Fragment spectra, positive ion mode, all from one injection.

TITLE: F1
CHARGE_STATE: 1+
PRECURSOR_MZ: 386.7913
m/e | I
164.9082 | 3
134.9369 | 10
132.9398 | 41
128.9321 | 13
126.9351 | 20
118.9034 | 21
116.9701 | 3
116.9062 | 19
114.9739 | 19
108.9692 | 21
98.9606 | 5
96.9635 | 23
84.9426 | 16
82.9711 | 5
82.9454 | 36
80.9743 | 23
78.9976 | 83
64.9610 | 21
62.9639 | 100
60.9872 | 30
Likely inorganic or metal-containing ion. Retention time: 226 s.

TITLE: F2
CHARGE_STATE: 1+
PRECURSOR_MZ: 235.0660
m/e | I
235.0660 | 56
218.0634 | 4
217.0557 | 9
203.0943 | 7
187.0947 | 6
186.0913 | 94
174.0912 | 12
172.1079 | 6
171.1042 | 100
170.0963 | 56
Probably not a sample metabolite as such: calcium adduct ion, CaC6H17N3O2S+. Retention time: 226 s.

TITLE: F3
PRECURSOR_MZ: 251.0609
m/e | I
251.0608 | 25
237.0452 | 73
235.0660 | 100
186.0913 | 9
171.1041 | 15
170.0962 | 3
Candidate ion formulas, none certain: C10H11N4O2S+ (score 0.08, explains 81%). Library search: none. Retention time: 226 s.

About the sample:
Source given for the study: environmental samples
Sample: method: carbonyl derivatization
Study: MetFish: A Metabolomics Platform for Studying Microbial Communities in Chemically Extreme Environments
